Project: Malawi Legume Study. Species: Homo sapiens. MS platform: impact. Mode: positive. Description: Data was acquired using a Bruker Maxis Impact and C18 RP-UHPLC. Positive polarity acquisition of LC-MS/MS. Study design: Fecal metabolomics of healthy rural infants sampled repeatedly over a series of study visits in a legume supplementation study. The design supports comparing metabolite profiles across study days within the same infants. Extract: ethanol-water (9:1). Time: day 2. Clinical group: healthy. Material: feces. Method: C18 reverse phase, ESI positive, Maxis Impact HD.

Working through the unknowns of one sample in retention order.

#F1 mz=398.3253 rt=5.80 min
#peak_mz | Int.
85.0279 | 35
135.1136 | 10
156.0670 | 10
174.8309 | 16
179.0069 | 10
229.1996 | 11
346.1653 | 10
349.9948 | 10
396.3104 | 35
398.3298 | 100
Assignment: Low-mass fragments fit 85.0279 C4H5O2+.

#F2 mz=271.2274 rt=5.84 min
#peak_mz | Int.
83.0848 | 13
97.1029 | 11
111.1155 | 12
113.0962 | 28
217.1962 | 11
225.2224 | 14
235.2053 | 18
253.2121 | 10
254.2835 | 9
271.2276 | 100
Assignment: Neutral losses: 2 H2O to 235.2053, CH2O2 to 225.2224, 3 H2O to 217.1962. The ion is C16H31O3+. A better scan would help confirm this.

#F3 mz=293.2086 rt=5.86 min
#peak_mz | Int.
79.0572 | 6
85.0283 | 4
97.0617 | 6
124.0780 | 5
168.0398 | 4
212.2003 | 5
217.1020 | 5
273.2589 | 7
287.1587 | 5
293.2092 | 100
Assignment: Best ion formula, uncertain: C16H30NaO3+. This ion alone may not settle the call.

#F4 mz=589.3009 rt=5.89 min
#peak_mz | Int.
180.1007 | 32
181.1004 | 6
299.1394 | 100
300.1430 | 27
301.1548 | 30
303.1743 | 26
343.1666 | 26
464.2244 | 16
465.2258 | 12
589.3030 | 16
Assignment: Fragment formulas: 343.1666 C19H23N2O4+, 303.1743 C22H23O+, 301.1548 C17H21N2O3+, 299.1394 C17H19N2O3+. Tentatively C=CC1=C(C)C(Cc2[nH]c(Cc3[nH]c(C=C4NC(=O)C(C)=C4CC)c(C)c3CCC(=O)O)c(CCC(=O)O)c2C)NC1=O or a related isomer (C33H40N4O6, [M+H]+). Likely class: Tetrapyrroles and derivatives. Estimated probability 0.51.

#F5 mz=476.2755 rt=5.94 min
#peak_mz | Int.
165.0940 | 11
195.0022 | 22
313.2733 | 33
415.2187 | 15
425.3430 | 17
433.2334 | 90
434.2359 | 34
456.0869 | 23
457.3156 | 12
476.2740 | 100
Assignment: Peaks explained: 433.2334 C19H39NaO7P+, 313.2733 C19H37O3+, 195.0022 C3H9NaO6P+. A weak lead: LPE 16:0, C21H44NO7P, [M+Na]+. Estimated probability 0.51.

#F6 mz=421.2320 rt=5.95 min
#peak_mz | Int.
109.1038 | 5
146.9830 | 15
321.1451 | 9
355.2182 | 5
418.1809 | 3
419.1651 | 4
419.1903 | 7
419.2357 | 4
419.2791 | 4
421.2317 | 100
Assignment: Best ion formula, uncertain: C18H39NaO7P+.

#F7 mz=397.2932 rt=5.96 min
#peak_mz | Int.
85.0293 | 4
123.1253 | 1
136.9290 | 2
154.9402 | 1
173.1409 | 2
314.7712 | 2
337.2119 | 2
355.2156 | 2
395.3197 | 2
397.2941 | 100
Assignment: The ion is C21H42NaO5+. This ion alone may not settle the call.

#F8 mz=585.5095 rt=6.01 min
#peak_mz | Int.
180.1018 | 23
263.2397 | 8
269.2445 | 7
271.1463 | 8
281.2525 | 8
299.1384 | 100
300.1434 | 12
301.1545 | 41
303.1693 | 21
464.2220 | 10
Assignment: Best ion formula, uncertain: C35H69O6+. A better scan would help confirm this. Much of the strong signal is not assigned to this ion.

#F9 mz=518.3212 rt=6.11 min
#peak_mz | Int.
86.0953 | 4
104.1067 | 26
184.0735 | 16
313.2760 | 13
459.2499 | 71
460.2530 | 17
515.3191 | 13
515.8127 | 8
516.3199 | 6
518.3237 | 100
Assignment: Peaks explained: 459.2499 C21H41NaO7P+, 104.1067 C5H14NO+. A weak lead: LPC 16:0, C24H50NO7P, [M+Na]+. Estimated probability 0.58.

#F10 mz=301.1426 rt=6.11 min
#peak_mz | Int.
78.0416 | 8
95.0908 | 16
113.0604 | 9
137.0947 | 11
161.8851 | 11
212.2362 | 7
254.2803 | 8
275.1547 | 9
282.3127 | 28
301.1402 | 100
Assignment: Best ion formula, uncertain: C16H22NaO4+. A better scan would help confirm this.

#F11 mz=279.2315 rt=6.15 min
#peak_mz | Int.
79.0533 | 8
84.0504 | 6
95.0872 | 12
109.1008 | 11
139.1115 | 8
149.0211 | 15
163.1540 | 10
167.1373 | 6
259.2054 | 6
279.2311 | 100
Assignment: Best ion formula, uncertain: C18H31O2+.

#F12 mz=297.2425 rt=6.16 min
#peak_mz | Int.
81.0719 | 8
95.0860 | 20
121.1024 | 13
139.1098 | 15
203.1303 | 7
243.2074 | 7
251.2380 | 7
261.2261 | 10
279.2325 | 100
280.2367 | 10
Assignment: Neutral losses: H2O to 279.2325. The ion is C18H33O3+. A better scan would help confirm this. Estimated probability 0.97.

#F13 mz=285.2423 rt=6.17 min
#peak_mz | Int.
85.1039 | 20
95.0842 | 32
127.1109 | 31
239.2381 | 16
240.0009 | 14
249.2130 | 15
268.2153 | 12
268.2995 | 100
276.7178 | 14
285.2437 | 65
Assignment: Fragments: 239.2381 C16H31O+, 127.1109 C8H15O+. The ion is C17H33O3+. Much of the strong signal is not assigned to this ion.

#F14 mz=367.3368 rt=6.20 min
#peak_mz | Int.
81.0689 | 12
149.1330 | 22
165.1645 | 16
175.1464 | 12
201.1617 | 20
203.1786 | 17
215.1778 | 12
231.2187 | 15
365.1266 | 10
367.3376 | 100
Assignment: Best ion formula, uncertain: C27H43+. A better scan would help confirm this.

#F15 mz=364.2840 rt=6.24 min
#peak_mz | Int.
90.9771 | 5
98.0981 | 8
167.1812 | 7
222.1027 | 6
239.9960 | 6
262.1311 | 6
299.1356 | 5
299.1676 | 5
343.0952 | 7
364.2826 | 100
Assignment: Best ion formula, uncertain: C20H39NNaO3+. This ion alone may not settle the call.

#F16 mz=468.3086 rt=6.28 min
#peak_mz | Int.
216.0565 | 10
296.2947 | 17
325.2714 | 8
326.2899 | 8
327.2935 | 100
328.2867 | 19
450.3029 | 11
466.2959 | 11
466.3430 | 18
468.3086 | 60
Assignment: Assigned ions: 325.2714 C20H37O3+, 296.2947 C19H38NO+. The ion is C22H47NO7P+.

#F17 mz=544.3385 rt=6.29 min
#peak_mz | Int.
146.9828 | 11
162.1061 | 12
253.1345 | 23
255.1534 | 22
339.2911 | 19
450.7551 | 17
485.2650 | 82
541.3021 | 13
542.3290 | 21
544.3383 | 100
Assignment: Neutral losses: C3H9N to 485.2650. The ion is C26H52NNaO7P+. A better scan would help confirm this.

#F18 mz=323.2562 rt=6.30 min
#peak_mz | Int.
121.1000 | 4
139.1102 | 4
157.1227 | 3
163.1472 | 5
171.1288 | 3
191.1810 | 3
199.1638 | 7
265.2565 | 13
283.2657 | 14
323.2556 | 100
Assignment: Best ion formula, uncertain: C20H35O3+. A better scan would help confirm this.

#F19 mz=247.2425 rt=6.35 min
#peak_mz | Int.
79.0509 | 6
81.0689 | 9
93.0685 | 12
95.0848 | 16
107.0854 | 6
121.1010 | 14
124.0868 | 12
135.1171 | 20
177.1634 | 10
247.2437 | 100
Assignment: Main product ions: 135.1171 C10H15+, 121.1010 C9H13+, 95.0848 C7H11+. The ion is C18H31+.

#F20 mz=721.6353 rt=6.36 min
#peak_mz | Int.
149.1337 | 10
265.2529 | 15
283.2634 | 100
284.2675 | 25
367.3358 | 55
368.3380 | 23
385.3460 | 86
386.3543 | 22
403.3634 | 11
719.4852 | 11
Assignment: Best ion formula, uncertain: C45H85O6+. A better scan would help confirm this. Estimated probability 0.79.

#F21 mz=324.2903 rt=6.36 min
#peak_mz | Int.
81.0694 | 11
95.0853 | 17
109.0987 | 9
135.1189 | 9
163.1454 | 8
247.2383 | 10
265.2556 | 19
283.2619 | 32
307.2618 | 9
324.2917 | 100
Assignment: The ion is C20H38NO2+. A better scan would help confirm this.

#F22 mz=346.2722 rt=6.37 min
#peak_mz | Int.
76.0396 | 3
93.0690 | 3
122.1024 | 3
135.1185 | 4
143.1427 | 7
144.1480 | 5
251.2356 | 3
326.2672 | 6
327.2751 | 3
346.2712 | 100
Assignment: Best ion formula, uncertain: C22H36NO2+. A better scan would help confirm this.

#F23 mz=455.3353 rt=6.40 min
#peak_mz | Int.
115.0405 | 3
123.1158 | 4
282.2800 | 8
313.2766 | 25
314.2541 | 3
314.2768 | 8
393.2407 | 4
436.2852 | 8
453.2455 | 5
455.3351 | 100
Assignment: Best ion formula, uncertain: C24H48NaO6+. A better scan would help confirm this.

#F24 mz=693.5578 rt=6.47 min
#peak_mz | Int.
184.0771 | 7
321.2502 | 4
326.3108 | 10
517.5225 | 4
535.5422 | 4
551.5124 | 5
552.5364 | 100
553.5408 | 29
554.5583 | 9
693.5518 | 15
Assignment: Neutral losses: C2H8NO4P to 552.5364. Best ion formula, uncertain: C37H78N2O7P+. A better scan would help confirm this. Estimated probability 0.80.

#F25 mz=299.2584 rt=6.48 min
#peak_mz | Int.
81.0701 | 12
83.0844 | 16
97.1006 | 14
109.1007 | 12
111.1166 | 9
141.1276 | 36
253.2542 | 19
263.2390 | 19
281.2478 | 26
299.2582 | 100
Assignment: Neutral losses: H2O to 281.2478. Peaks explained: 281.2478 C18H33O2+, 141.1276 C9H17O+. Likely formula C18H34O3 ([M+H]+, ion C18H35O3+). Estimated probability 0.87.
Structure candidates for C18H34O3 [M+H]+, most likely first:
- 0.26 10-Oxooctadecanoic acid, CCCCCCCCC(=O)CCCCCCCCC(=O)O
- 0.05 FA 18:1+1O, CCCCCCCCC1OC1CCCCCCCC(=O)O
- 0.69 not listed

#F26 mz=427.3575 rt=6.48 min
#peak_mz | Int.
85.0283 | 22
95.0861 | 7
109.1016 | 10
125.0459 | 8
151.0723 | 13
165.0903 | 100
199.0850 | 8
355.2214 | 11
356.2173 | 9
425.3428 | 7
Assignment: Peaks explained: 165.0903 C10H13O2+, 109.1016 C8H13+, 95.0861 C7H11+, 85.0283 C4H5O2+. Best ion formula, uncertain: C29H47O2+. Estimated probability 0.80.

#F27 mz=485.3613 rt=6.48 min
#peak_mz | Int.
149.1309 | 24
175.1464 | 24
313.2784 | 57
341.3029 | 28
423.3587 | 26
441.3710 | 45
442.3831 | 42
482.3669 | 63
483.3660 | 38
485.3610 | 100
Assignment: Neutral losses: CO2 to 441.3710.

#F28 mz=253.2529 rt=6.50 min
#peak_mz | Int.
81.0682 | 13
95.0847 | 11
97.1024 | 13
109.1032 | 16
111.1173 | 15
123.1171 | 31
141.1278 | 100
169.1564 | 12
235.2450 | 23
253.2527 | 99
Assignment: The ion is C17H33O+. A better scan would help confirm this. Estimated probability 0.92.

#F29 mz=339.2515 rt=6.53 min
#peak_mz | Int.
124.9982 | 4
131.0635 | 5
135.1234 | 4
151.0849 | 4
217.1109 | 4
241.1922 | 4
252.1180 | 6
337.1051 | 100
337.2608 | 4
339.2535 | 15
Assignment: Best ion formula, uncertain: C20H35O4+. A better scan would help confirm this. Much of the strong signal is not assigned to this ion.

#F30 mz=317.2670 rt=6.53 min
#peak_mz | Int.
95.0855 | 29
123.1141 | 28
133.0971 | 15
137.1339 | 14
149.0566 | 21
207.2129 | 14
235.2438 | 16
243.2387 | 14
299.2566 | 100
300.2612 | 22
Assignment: Neutral losses: H2O to 299.2566. Fragments: 299.2566 C18H35O3+, 95.0855 C7H11+. A weak lead: MG 15:0, C18H36O4, [M+H]+.

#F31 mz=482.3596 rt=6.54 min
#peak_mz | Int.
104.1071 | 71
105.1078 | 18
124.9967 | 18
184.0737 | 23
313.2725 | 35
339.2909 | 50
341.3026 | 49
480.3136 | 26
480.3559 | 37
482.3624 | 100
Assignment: The ion is C24H53NO6P+. A better scan would help confirm this.

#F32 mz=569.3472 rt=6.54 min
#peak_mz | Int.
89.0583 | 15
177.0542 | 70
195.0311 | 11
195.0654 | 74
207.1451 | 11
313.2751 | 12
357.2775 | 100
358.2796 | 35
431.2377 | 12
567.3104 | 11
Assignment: Fragment formulas: 357.2775 C24H37O2+, 195.0654 C10H11O4+. Best ion formula, uncertain: C34H49O7+. Estimated probability 0.85.

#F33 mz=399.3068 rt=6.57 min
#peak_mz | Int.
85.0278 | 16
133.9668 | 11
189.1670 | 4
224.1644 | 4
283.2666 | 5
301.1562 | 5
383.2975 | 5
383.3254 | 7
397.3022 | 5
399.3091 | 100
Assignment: Best ion formula, uncertain: C21H44NaO5+. This ion alone may not settle the call.

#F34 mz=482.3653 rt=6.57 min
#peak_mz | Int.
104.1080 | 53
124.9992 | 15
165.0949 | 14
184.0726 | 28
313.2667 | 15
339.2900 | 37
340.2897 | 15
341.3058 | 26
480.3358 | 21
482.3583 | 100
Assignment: Low-mass fragments fit 104.1080 C5H14NO+.
